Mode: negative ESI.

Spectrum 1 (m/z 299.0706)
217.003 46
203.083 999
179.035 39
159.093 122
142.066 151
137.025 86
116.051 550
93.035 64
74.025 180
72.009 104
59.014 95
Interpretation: Low-mass fragments fit 159.093 C10H11N2-, 142.066 C10H8N-, 116.051 C8H6N-, 93.035 C6H5O-, 74.025 C2H4NO2-, 72.009 C2H2NO2-, 59.014 C2H3O2-. No formula scored well. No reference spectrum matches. Collision energy 27.5.

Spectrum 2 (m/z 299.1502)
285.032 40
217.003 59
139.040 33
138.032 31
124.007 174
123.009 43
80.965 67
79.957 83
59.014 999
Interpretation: Likely formula C15H24O6 ([M-H]-, ion C15H23O6-). Collision energy 27.5.
Fragment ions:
  59.014: C2H3O2-

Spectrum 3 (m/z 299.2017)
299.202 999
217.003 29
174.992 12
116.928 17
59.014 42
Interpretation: Likely dehydroabietic acid, CC(C)c1ccc2c(c1)CCC1C(C)(C(=O)O)CCCC21C (C20H28O2, [M-H]-). Collision energy 27.5.

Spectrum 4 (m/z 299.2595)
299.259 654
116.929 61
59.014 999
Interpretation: Tentative composition C18H35O3-. Collision energy 27.5.
Fragment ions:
  299.259: precursor
  59.014: C2H3O2-

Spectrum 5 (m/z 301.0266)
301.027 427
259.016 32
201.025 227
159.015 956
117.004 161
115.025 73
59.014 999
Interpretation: Low-mass fragments fit 59.014 C2H3O2-. Formula candidates: C7H14N2O7PS- 0.26. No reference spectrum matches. Collision energy 27.5.

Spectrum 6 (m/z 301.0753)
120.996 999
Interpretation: Tentative composition C13H17O6S-. Collision energy 27.5.
Fragment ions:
  120.996: C3H5O3S-

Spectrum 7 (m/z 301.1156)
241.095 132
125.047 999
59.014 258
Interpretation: Mass differences fit C2H4O2 to 241.095. Formula candidates: C11H17N4O6- 0.56. Top candidate: [M-H]- of C11H18N4O6. Assuming C11H17N4O6-: assigned ions: 125.047 C4H5N4O-, 59.014 C2H3O2-. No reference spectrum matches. Collision energy 27.5.

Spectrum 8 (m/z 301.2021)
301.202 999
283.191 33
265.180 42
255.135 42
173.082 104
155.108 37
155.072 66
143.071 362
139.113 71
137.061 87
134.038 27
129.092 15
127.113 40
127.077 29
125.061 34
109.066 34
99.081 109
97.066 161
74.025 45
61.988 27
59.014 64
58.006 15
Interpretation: Likely the lipid FA 16:1;O3 (C16H30O5, [M-H]-). Collision energy 27.5.
Fragment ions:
  301.202: precursor
  283.191: C16H27O4- (loss of H2O)
  265.180: C16H25O3- (loss of 2 H2O)
  173.082: C8H13O4-
  155.108: C9H15O2-
  155.072: C8H11O3-
  143.071: C7H11O3-
  139.113: C9H15O-
  137.061: C8H9O2-
  129.092: C7H13O2-
  127.113: C8H15O-
  127.077: C7H11O2-
  125.061: C7H9O2-
  109.066: C7H9O-
  99.081: C6H11O-
  97.066: C6H9O-
  59.014: C2H3O2-

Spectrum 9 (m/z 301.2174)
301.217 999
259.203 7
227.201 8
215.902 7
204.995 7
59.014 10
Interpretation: Likely formula C20H30O2 ([M-H]-, ion C20H29O2-). Collision energy 27.5.

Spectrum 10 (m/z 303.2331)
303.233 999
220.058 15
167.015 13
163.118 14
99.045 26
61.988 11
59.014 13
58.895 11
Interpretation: Tentative composition C20H31O2-. Collision energy 27.5.

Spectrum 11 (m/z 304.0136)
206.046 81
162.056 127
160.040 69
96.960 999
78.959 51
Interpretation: Formula candidates: C10H10NO8S- 0.26. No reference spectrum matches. Collision energy 27.5.

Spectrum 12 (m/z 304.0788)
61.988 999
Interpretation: Formula candidates: C10H14N3O8- 0.60. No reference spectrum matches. Collision energy 27.5.

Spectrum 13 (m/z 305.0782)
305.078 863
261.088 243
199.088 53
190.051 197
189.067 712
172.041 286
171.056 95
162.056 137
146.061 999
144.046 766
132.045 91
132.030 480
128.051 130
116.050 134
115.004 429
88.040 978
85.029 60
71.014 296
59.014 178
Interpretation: Likely 2-oxindole-3-acetyl-aspartic acid, O=C(O)CC(NC(=O)CC1C(=O)Nc2ccccc21)C(=O)O (C14H14N2O6, [M-H]-). Collision energy 27.5.
Possible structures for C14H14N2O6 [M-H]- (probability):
  0.74 2-oxindole-3-acetyl-aspartic acid, O=C(O)CC(NC(=O)CC1C(=O)Nc2ccccc21)C(=O)O
  0.26 not listed
Fragment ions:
  305.078: precursor
  261.088: C13H13N2O4- (loss of CO2)
  199.088: C12H11N2O-
  190.051: C10H8NO3-
  189.067: C10H9N2O2- (piece *NC(=O)CC1C(=O)Nc2ccccc21)
  172.041: C10H6NO2- (piece *C(=O)CC1C(=O)Nc2ccccc21)
  171.056: C10H7N2O-
  162.056: C9H8NO2-
  146.061: C9H8NO- (piece *CC1C(=O)Nc2ccccc21)
  144.046: C9H6NO- (piece *CC1C(=O)Nc2ccccc21)
  132.045: C8H6NO- (piece *C1C(=O)Nc2ccccc21)
  132.030: C4H6NO4- (piece *NC(CC(=O)O)C(=O)O)
  128.051: C9H6N-
  116.050: C8H6N-
  115.004: C4H3O4- (piece *C(CC(=O)O)C(=O)O)
  88.040: C3H6NO2-
  85.029: C4H5O2-
  71.014: C3H3O2-
  59.014: C2H3O2- acetate or sugar cross-ring ion

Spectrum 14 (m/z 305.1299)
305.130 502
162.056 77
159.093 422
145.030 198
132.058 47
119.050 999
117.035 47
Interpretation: Tentatively O=C(C=Cc1ccc(O)cc1)NCCc1c[nH]c2ccccc12 or a related isomer (C19H18N2O2, [M-H]-). Likely class: Indoles and derivatives. Collision energy 27.5.
Possible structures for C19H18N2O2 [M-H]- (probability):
  0.37 O=C(C=Cc1ccc(O)cc1)NCCc1c[nH]c2ccccc12
  0.10 O=C(C=Cc1ccc(O)cc1)NCCc1cc2ccccc2[nH]1
  0.03 O=C(C=Cc1cccc(O)c1)NCCc1c[nH]c2ccccc12
  0.50 not listed
Fragment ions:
  305.130: precursor
  162.056: C9H8NO2-
  159.093: C10H11N2-
  145.030: C9H5O2-
  119.050: C8H7O-
  117.035: C8H5O-

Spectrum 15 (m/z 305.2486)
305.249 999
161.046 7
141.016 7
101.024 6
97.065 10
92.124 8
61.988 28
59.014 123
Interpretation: Formula candidates: C20H33O2- 0.57. Assuming C20H33O2-: fragment formulas: 97.065 C6H9O-, 59.014 C2H3O2-. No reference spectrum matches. Collision energy 27.5.

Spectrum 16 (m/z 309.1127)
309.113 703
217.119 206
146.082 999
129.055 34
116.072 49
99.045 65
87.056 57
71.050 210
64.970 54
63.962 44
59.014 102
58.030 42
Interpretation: Tentative composition C11H21N2O6S-. Collision energy 27.5.
Possible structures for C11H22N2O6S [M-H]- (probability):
  0.19 CC(C)(CO)C(O)C(=O)NCCC(=O)NCCS(=O)O (in silico)
  0.81 not listed
Fragment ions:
  309.113: precursor
  217.119: C9H17N2O4- (loss of C2H4O2S)
  146.082: C6H12NO3-
  116.072: C5H10NO2-
  99.045: C5H7O2-
  87.056: C3H7N2O-
  71.050: C4H7O-
  64.970: HO2S-
  59.014: C2H3O2-
  58.030: C2H4NO-

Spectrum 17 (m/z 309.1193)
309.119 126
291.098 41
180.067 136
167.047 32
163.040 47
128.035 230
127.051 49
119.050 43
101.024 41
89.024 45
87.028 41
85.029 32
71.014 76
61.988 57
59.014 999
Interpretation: Tentative composition C12H21O9-. Collision energy 27.5.
Fragment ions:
  309.119: precursor
  163.040: C9H7O3-
  119.050: C8H7O-
  101.024: C4H5O3-
  89.024: C3H5O3-
  71.014: C3H3O2-
  59.014: C2H3O2-

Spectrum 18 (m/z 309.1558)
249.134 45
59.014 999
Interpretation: Likely formula C11H22O6 ([M+CH3COO]-, ion C13H25O8-). Collision energy 27.5.
Fragment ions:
  249.134: C11H21O6- (loss of C2H4O2)
  59.014: C2H3O2-

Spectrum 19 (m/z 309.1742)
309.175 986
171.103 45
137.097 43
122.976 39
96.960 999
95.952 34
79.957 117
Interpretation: Likely C12-ae1s (tentative), CCCCCCCCCCCCOCCOS(=O)(=O)O or a close isomer (C14H30O5S, [M-H]-). Collision energy 27.5.
Possible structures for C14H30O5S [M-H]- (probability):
  0.81 C12-ae1s (tentative), CCCCCCCCCCCCOCCOS(=O)(=O)O
  0.19 not listed
Fragment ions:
  309.175: precursor
  171.103: C9H15O3-
  137.097: C9H13O-
  96.960: HO4S-

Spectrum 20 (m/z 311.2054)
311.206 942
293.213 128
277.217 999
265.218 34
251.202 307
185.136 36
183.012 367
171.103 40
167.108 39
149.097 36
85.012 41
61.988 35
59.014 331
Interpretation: Mass differences fit H2S to 277.217. Low-mass fragments fit 59.014 C2H3O2-. No formula scored well. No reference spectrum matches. Collision energy 27.5.

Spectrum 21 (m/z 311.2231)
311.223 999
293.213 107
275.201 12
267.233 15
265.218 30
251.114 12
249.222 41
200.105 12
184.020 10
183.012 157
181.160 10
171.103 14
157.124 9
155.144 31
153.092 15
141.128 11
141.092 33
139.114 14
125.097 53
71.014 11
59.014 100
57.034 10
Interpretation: Ion formula C18H31O4-; adduct and structure open. Likely class: Fatty Acyls. Collision energy 27.5.
Fragment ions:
  311.223: precursor
  275.201: C18H27O2- (loss of 2 H2O)
  267.233: C17H31O2- (loss of CO2)
  265.218: C17H29O2- (loss of CH2O2)
  249.222: C17H29O- (loss of CH2O3)
  181.160: C12H21O-
  171.103: C9H15O3-
  157.124: C9H17O2-
  155.144: C10H19O-
  153.092: C9H13O2-
  141.128: C9H17O-
  141.092: C8H13O2-
  139.114: C9H15O-
  125.097: C8H13O-
  71.014: C3H3O2-
  59.014: C2H3O2-
  57.034: C3H5O-

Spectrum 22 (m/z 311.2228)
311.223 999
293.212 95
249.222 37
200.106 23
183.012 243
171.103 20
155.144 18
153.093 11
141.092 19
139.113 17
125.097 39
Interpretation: Ion formula C18H31O4-; adduct and structure open. Collision energy 27.5.

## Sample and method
Source given for the study: Zea mays
Instrument: Q Exactive
Title: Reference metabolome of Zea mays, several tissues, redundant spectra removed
